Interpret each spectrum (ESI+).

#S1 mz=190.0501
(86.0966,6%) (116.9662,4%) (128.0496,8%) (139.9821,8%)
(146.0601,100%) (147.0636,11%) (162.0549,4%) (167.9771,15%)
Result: Ion C10H8NO3+, likely [M+H]+ of C10H7NO3; structure open. Estimated probability 0.87. tR 43 s.
Annotated peaks: m/z 162.0549 C9H8NO2+ (loss of CO); m/z 146.0601 C9H8NO+ (loss of CO2); m/z 128.0496 C9H6N+ (loss of CH2O3)

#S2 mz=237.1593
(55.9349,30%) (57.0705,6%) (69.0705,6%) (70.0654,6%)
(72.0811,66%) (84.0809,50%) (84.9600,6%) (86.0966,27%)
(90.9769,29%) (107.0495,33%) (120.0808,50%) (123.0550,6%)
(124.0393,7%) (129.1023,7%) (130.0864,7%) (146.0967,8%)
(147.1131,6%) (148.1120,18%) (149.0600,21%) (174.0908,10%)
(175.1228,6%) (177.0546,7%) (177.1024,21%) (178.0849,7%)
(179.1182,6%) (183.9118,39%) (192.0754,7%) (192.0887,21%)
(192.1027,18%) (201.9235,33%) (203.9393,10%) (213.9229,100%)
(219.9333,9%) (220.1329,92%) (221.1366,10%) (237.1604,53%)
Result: Composition C13H21N2O2+; not identified further. Estimated probability 0.99. tR 43 s.
Annotated peaks: m/z 237.1604 C13H21N2O2+ (precursor); m/z 220.1329 C13H18NO2+ (loss of NH3); m/z 192.1027 C11H14NO2+ (loss of C2H7N); m/z 179.1182 C10H15N2O+ (loss of C3H6O); m/z 177.1024 C10H13N2O+ (loss of C3H8O); m/z 175.1228 C11H15N2+ (loss of C2H6O2); m/z 174.0908 C11H12NO+ (loss of C2H9NO); m/z 149.0600 C9H9O2+ (loss of C4H12N2); m/z 148.1120 C10H14N+ (loss of C3H7NO2); m/z 147.1131 C6H15N2O2+ (loss of C7H6); m/z 146.0967 C10H12N+ (loss of C3H9NO2); m/z 130.0864 C6H12NO2+; m/z 129.1023 C6H13N2O+; m/z 124.0393 C6H6NO2+; m/z 123.0550 C6H7N2O+; m/z 120.0808 C8H10N+; m/z 107.0495 C7H7O+; m/z 86.0966 C5H12N+; m/z 84.0809 C5H10N+; m/z 72.0811 C4H10N+; m/z 70.0654 C4H8N+; m/z 69.0705 C5H9+; m/z 57.0705 C4H9+

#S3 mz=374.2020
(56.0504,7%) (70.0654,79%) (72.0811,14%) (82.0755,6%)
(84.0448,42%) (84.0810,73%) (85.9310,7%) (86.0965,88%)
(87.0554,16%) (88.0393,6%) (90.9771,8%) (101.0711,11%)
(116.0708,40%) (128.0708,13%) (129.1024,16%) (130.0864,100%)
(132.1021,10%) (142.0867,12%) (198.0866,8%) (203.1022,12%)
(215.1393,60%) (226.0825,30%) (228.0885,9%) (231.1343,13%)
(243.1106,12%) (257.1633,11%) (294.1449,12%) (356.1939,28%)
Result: Ion C15H28N5O6+, likely [M+H]+ of C15H27N5O6; structure open. A better scan would help confirm this. Estimated probability 0.71. tR 41 s.
Annotated peaks: m/z 356.1939 C15H26N5O5+ (loss of H2O); m/z 294.1449 C14H20N3O4+ (loss of CH8N2O2); m/z 231.1343 C10H19N2O4+; m/z 226.0825 C9H12N3O4+; m/z 215.1393 C10H19N2O3+; m/z 203.1022 C8H15N2O4+; m/z 198.0866 C8H12N3O3+; m/z 142.0867 C7H12NO2+; m/z 132.1021 C6H14NO2+; m/z 130.0864 C6H12NO2+; m/z 129.1024 C6H13N2O+; m/z 128.0708 C6H10NO2+; m/z 116.0708 C5H10NO2+; m/z 101.0711 C4H9N2O+; m/z 88.0393 C3H6NO2+; m/z 87.0554 C3H7N2O+; m/z 86.0965 C5H12N+; m/z 84.0810 C5H10N+; m/z 84.0448 C4H6NO+; m/z 72.0811 C4H10N+; m/z 70.0654 C4H8N+; m/z 56.0504 C3H6N+

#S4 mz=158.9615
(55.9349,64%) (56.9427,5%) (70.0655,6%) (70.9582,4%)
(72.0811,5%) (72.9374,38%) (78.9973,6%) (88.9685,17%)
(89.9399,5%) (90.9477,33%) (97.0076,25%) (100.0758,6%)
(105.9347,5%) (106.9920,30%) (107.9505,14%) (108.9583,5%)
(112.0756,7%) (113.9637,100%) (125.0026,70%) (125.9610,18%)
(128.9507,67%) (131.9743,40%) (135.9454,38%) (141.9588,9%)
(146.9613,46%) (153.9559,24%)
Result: Reads as inorganic or metal-containing ion. Estimated probability 0.80. tR 39 s.

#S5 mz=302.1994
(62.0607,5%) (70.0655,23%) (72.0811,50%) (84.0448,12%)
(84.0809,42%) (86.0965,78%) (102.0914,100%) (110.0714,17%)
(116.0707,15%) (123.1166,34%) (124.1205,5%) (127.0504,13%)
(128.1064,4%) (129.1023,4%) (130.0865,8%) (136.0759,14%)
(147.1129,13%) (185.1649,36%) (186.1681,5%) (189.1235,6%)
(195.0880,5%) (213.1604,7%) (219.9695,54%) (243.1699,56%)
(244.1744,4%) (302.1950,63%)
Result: Small ions: 123.1166 C9H15+, 86.0965 C5H12N+, 84.0809 C5H10N+, 84.0448 C4H6NO+, 72.0811 C4H10N+, 70.0655 C4H8N+. Possible markers: 86.0965 (leucine or isoleucine immonium), 84.0809 (lysine or pipecolate immonium), 70.0655 (proline immonium). tR 44 s.

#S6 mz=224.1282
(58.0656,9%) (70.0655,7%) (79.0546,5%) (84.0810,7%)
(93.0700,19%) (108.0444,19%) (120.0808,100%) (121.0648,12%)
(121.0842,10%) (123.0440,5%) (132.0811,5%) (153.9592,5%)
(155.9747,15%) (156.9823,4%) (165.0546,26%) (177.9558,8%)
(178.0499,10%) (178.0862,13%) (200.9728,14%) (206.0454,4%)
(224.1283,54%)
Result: Tentative composition C12H18NO3+. Estimated probability 0.52. tR 38 s.
Annotated peaks: m/z 224.1283 C12H18NO3+ (precursor); m/z 178.0862 C10H12NO2+ (loss of C2H6O); m/z 165.0546 C9H9O3+ (loss of C3H9N); m/z 132.0811 C9H10N+ (loss of C3H8O3); m/z 123.0440 C7H7O2+; m/z 121.0648 C8H9O+; m/z 120.0808 C8H10N+; m/z 108.0444 C6H6NO+; m/z 93.0700 C7H9+; m/z 84.0810 C5H10N+; m/z 79.0546 C6H7+; m/z 70.0655 C4H8N+; m/z 58.0656 C3H8N+

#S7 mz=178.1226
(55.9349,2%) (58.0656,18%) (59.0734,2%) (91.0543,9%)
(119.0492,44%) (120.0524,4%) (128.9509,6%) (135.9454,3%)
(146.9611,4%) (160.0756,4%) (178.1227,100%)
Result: Tentatively trimethyl(phenacyl)azanium, C[N+](C)(C)CC(=O)c1ccccc1 or a related isomer (C11H16NO, [M]+). Estimated probability 0.51. tR 37 s.
Annotated peaks: m/z 178.1227 C11H16NO+ (precursor); m/z 119.0492 C8H7O+ (loss of C3H9N); m/z 91.0543 C7H7+ (loss of C4H9NO); m/z 58.0656 C3H8N+
Possible structures for C11H16NO [M]+ (probability): trimethyl(phenacyl)azanium, C[N+](C)(C)CC(=O)c1ccccc1 (0.44); not listed (0.56)

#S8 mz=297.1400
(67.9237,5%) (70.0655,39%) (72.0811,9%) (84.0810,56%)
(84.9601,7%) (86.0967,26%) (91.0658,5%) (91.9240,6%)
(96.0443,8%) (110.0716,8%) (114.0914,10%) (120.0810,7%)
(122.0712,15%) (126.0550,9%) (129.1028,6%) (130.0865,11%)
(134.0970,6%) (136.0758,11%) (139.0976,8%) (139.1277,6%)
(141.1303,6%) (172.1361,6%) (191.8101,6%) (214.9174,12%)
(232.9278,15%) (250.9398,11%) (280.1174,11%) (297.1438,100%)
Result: Small ions: 134.0970 C9H12N+, 129.1028 C6H13N2O+, 120.0810 C8H10N+, 86.0967 C5H12N+, 84.0810 C5H10N+, 72.0811 C4H10N+, 70.0655 C4H8N+. Possible markers: 86.0967 (leucine or isoleucine immonium), 84.0810 (lysine or pipecolate immonium), 70.0655 (proline immonium). Candidate ion formulas, none certain: C12H22N2NaO5+ 0.11. tR 44 s.

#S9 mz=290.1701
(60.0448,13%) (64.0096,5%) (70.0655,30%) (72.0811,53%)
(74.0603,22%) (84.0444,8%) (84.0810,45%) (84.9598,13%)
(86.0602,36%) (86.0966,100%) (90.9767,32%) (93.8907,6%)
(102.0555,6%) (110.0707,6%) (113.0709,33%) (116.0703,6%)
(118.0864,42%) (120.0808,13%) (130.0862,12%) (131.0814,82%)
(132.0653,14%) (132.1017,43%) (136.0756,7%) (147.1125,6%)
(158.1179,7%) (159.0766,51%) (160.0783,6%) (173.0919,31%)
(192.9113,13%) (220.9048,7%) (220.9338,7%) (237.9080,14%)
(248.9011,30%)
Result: Ion C12H24N3O5+, likely [M+H]+ of C12H23N3O5; structure open. A better scan would help confirm this. Estimated probability 0.90. tR 43 s.
Annotated peaks: m/z 173.0919 C7H13N2O3+; m/z 159.0766 C6H11N2O3+; m/z 158.1179 C8H16NO2+; m/z 147.1125 C6H15N2O2+; m/z 136.0756 C8H10NO+; m/z 132.1017 C6H14NO2+; m/z 132.0653 C5H10NO3+; m/z 131.0814 C5H11N2O2+; m/z 130.0862 C6H12NO2+; m/z 120.0808 C8H10N+; m/z 118.0864 C5H12NO2+; m/z 116.0703 C5H10NO2+; m/z 113.0709 C5H9N2O+; m/z 110.0707 C5H8N3+; m/z 102.0555 C4H8NO2+; m/z 86.0966 C5H12N+; m/z 86.0602 C4H8NO+; m/z 84.0810 C5H10N+; m/z 84.0444 C4H6NO+; m/z 74.0603 C3H8NO+; m/z 72.0811 C4H10N+; m/z 70.0655 C4H8N+; m/z 60.0448 C2H6NO+
Possible structures for C12H23N3O5 [M+H]+ (probability): Gly-Thr-Ile, CCC(C)C(NC(=O)C(NC(=O)CN)C(C)O)C(=O)O (0.06); Ser-Ala-Ile, CCC(C)C(NC(=O)C(C)NC(=O)C(N)CO)C(=O)O (0.03); Gly-Ile-Thr, CCC(C)C(NC(=O)CN)C(=O)NC(C(=O)O)C(C)O (0.03); not listed (0.88)

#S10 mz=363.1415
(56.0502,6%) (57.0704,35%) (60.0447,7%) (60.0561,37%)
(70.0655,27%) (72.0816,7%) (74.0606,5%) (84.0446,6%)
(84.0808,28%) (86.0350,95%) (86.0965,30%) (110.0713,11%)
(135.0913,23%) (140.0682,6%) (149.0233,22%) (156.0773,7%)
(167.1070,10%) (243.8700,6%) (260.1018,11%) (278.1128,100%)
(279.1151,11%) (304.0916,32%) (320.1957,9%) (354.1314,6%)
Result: Small ions: 135.0913 C8H11N2+, 86.0965 C5H12N+, 84.0808 C5H10N+, 84.0446 C4H6NO+, 74.0606 C3H8NO+, 72.0816 C4H10N+, 70.0655 C4H8N+, 60.0447 C2H6NO+, 57.0704 C4H9+, 56.0502 C3H6N+. Possible markers: 86.0965 (leucine or isoleucine immonium), 84.0808 (lysine or pipecolate immonium), 70.0655 (proline immonium). Candidate ion formulas, none certain: C15H19N6O5+ 0.08. tR 38 s.

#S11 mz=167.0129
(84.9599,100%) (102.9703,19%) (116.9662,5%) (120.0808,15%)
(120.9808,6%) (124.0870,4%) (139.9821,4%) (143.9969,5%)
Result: Reads as calcium adduct ion (CaC5H7N2O2+). Estimated probability 0.86. tR 39 s.

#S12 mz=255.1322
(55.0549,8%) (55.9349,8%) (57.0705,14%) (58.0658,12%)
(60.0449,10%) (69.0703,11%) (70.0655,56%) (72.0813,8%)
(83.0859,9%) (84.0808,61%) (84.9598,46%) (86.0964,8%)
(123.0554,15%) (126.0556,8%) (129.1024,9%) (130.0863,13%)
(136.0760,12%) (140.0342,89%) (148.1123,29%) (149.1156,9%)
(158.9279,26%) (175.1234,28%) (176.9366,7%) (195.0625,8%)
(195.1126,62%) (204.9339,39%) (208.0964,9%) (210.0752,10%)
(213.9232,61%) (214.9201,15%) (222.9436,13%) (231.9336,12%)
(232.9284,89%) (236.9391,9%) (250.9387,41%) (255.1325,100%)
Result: Tentative composition C10H20N2NaO4+. The call may need more than this one scan. tR 43 s.

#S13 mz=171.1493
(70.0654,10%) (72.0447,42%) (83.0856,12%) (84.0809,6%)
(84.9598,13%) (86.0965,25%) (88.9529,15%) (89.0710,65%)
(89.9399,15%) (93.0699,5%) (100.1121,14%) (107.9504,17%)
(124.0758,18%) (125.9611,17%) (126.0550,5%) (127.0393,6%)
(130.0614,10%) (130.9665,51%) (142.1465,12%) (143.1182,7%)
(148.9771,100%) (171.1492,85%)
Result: Tentative composition C9H19N2O+. tR 37 s.

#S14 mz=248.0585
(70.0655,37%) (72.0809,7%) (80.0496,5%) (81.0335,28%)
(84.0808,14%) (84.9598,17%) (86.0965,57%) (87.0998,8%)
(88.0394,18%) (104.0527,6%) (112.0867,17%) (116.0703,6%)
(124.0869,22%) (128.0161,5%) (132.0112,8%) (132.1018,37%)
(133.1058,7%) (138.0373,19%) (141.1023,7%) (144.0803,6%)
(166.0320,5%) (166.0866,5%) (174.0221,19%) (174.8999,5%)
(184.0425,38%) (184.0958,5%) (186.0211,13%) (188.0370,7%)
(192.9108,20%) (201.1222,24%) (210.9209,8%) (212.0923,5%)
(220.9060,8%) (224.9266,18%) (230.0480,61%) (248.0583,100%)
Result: Ion C9H14NO5S+, likely [M+H]+ of C9H13NO5S; structure open. Class: Carboxylic acids and derivatives. Estimated probability 0.90. tR 44 s.
Annotated peaks: m/z 248.0583 C9H14NO5S+ (precursor); m/z 230.0480 C9H12NO4S+ (loss of H2O); m/z 188.0370 C7H10NO3S+ (loss of C2H4O2); m/z 186.0211 C7H8NO3S+ (loss of C2H6O2); m/z 184.0958 C9H14NO3+ (loss of O2S); m/z 184.0425 C8H10NO2S+ (loss of CH2O2 + H2O); m/z 174.0221 C6H8NO3S+ (loss of C3H6O2); m/z 166.0866 C9H12NO2+ (loss of H2O3S); m/z 166.0320 C8H8NOS+ (loss of CH6O4); m/z 138.0373 C7H8NS+; m/z 132.1018 C6H14NO2+; m/z 132.0112 C4H6NO2S+; m/z 128.0161 C5H6NOS+; m/z 116.0703 C5H10NO2+; m/z 104.0527 C4H10NS+; m/z 88.0394 C3H6NO2+; m/z 86.0965 C5H12N+; m/z 84.0808 C5H10N+; m/z 81.0335 C5H5O+; m/z 80.0496 C5H6N+; m/z 72.0809 C4H10N+; m/z 70.0655 C4H8N+

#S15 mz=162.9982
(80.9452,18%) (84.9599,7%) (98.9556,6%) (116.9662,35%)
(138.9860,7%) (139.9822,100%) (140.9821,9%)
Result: Reads as inorganic or metal-containing ion. Estimated probability 0.80. tR 37 s.

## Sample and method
Species: Mus musculus
MS platform: Q Exactive
Preparation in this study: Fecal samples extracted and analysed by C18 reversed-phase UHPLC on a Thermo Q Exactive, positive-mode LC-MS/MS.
Treatment: control (no sleep disruption)
Strain: C57BL/6N
Method: C18 RP UHPLC, Q Exactive, positive mode
Material: feces
Latitude and longitude as deposited: 42.06 N, 87.67 W
Medium: regular chow diet
Time: day 4 of sleep disruption
Project: ONR MouseStudy
Keywords: Sleep Disruption
